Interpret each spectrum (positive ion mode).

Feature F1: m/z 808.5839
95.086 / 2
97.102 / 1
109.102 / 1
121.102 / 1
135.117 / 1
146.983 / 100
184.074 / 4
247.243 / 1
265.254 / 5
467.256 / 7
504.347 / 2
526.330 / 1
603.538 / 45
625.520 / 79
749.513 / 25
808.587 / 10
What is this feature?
C44H84NNaO8P+; most likely C44H84NO8P as [M+Na]+. No structure assigned. Class: Glycerophospholipids. It comes off at 1243 s.
Fragment ions: 146.983 C2H5NaO4P+; 265.254 C18H33O+; 467.256 C23H41NaO6P+; 603.538 C39H71O4+; 749.513 C41H75NaO8P+; 808.587 precursor

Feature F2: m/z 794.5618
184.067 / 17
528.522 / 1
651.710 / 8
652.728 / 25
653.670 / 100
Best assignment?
Best ion formula, uncertain: C45H79NO8P+. The selected precursor is its M+2 isotope peak. It comes off at 1247 s.

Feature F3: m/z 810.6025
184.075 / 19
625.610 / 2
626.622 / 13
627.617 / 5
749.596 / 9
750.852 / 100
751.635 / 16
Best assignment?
Best ion formula, uncertain: C46H85NO8P+. Much of the strong signal is not assigned to this ion. It comes off at 1248 s.

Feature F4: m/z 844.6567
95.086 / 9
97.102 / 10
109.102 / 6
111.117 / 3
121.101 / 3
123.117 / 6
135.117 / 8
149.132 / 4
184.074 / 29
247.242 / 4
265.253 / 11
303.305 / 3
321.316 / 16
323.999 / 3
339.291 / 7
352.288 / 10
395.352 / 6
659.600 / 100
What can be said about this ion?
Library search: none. No formula scored well. Small ions: 135.117 C10H15+, 123.117 C9H15+, 109.102 C8H13+, 97.102 C7H13+, 95.086 C7H11+. It comes off at 1254 s.

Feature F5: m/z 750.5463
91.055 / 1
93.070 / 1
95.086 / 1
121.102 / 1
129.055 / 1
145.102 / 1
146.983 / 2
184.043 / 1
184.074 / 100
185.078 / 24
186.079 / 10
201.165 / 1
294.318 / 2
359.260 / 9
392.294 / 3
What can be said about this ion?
Best ion formula, uncertain: C43H77NO7P+. Class: Glycerophospholipids. It comes off at 1257 s.
Fragment ions: 184.074 C5H15NO4P+; 359.260 C23H35O3+

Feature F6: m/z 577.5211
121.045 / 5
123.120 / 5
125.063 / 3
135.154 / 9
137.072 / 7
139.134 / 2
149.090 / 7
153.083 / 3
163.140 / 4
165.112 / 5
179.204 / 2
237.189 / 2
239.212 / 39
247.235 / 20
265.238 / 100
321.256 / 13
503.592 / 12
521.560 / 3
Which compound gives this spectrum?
Ion formula C37H69O4+; adduct and structure open. A better scan would help confirm this. Much of the strong signal is not assigned to this ion. It comes off at 1258 s.

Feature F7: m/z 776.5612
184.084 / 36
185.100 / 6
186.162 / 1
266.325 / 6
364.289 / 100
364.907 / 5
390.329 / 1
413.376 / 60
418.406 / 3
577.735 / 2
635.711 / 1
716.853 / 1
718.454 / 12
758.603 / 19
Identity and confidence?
Best ion formula, uncertain: C45H79NO7P+. It comes off at 1259 s.

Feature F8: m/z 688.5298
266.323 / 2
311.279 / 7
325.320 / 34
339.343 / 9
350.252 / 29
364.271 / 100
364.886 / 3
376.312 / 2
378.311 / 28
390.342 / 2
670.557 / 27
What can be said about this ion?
Best ion formula, uncertain: C38H75NO7P+. A better scan would help confirm this. It comes off at 1268 s.

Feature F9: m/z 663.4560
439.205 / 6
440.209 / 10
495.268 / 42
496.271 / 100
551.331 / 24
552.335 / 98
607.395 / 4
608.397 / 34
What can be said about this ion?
Likely Tris(2,4-di-tert-butylphenyl)phosphate, CC(C)(C)c1ccc(OP(=O)(Oc2ccc(C(C)(C)C)cc2C(C)(C)C)Oc2ccc(C(C)(C)C)cc2C(C)(C)C)c(C(C)(C)C)c1 (C42H63O4P, [M+H]+). It comes off at 1278 s.

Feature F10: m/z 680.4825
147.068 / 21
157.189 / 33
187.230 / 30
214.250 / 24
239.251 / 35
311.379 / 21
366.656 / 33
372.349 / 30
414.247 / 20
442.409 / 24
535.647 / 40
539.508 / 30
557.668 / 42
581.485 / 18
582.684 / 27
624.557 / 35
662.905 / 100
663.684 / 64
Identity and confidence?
Best ion formula, uncertain: C42H67NO4P+. Another ion of the same compound would help confirm this. Much of the strong signal is not assigned to this ion. It comes off at 1280 s.

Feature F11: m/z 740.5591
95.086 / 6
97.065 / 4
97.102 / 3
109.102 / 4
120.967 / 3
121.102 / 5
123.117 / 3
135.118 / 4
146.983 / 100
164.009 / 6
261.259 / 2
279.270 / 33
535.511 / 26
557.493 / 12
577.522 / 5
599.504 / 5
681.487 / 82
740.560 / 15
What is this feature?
C40H80NNaO7P+; most likely C40H80NO7P as [M+Na]+. No structure assigned. Class: Glycerophospholipids. It comes off at 1283 s.
Fragment ions: 95.086 C7H11+; 97.065 C6H9O+; 109.102 C8H13+; 121.102 C9H13+; 146.983 C2H5NaO4P+; 164.009 C2H8NNaO4P+; 279.270 C19H35O+; 535.511 C35H67O3+; 577.522 C37H69O4+; 681.487 C37H71NaO7P+; 740.560 precursor

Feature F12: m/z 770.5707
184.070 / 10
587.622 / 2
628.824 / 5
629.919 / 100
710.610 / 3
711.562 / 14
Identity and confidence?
Best ion formula, uncertain: C43H81NO8P+. Much of the strong signal is not assigned to this ion. It comes off at 1285 s.

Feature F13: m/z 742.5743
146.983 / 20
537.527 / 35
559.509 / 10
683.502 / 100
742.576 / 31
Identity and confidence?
Best ion formula, uncertain: C40H82NNaO7P+. Class: Glycerophospholipids. It comes off at 1295 s.
Fragment ions: 146.983 C2H5NaO4P+; 537.527 C35H69O3+; 559.509 C35H68NaO3+; 683.502 C37H73NaO7P+; 742.576 precursor

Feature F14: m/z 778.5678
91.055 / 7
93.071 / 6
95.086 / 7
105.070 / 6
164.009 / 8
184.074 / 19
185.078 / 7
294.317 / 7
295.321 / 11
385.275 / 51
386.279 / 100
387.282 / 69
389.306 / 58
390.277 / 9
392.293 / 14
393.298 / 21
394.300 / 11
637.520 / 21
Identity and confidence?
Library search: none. No formula scored well. Small ions: 105.070 C8H9+, 95.086 C7H11+, 93.071 C7H9+, 91.055 C7H7+. It comes off at 1298 s.

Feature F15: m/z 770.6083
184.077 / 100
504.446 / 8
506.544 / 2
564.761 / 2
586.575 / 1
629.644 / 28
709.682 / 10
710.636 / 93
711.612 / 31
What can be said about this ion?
Ion formula C44H85NO7P+; adduct and structure open. A better scan would help confirm this. It comes off at 1302 s.

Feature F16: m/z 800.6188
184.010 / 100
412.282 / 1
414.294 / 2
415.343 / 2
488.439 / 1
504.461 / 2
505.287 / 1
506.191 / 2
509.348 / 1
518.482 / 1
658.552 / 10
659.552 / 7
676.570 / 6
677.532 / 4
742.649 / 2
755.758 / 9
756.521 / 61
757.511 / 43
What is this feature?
Ion formula C45H87NO8P+; adduct and structure open. A better scan would help confirm this. Much of the strong signal is not assigned to this ion. It comes off at 1302 s.

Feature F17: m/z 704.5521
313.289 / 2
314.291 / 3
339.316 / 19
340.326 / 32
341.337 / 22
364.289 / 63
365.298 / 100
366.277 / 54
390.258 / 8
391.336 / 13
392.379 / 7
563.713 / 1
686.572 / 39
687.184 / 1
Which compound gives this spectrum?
Best ion formula, uncertain: C39H77NO7P+. The selected precursor is its M+2 isotope peak. It comes off at 1312 s.

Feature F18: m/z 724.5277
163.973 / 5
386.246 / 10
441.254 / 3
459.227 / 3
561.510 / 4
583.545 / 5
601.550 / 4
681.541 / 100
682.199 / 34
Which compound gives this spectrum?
Ion formula C39H76NNaO7P+; adduct and structure open. A better scan would help confirm this. Much of the strong signal is not assigned to this ion. It comes off at 1313 s.

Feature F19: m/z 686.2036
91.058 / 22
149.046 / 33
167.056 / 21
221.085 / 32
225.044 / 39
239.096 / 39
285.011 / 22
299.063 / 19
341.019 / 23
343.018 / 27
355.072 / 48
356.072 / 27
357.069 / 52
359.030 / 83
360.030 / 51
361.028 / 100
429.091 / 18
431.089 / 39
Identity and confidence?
Likely siloxane background ion. It comes off at 1313 s.

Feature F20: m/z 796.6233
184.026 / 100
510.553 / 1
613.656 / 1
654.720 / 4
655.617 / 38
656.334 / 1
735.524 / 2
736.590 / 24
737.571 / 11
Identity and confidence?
Best ion formula, uncertain: C46H87NO7P+. A better scan would help confirm this. It comes off at 1314 s.

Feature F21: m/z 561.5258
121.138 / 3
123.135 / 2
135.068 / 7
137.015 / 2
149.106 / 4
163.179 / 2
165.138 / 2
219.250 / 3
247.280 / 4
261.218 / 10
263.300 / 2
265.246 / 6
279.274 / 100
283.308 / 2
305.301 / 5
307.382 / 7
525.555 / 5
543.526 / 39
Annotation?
Best ion formula, uncertain: C37H69O3+. A better scan would help confirm this. Much of the strong signal is not assigned to this ion. It comes off at 1316 s.

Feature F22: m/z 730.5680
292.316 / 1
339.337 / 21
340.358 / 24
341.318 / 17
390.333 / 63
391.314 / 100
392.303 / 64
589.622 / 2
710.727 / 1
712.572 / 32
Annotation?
Best ion formula, uncertain: C41H79NO7P+. The selected precursor is its M+2 isotope peak. It comes off at 1320 s.

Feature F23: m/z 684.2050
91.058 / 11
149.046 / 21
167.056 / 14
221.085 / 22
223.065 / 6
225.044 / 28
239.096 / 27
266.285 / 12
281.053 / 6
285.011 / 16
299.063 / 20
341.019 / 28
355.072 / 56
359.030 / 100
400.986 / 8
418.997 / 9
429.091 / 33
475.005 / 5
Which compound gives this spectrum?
Likely siloxane background ion. It comes off at 1321 s.

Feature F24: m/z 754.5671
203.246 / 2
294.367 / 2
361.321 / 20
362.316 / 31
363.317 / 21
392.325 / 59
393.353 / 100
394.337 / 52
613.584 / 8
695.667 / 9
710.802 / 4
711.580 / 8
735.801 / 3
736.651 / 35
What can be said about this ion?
Best ion formula, uncertain: C43H79NO7P+. The selected precursor is its M+2 isotope peak. It comes off at 1322 s.

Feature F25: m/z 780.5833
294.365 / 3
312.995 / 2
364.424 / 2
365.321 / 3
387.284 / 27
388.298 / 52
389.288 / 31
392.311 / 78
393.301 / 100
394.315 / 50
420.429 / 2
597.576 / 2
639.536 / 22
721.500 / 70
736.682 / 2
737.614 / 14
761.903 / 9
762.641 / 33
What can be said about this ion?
Best ion formula, uncertain: C45H81NO7P+. The selected precursor is its M+2 isotope peak. It comes off at 1325 s.

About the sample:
Species: Homo sapiens
Mass spectrometer: LTQ Orbitrap Velos
Time: 48 h
Material: cells
Strain: HEK293T
Data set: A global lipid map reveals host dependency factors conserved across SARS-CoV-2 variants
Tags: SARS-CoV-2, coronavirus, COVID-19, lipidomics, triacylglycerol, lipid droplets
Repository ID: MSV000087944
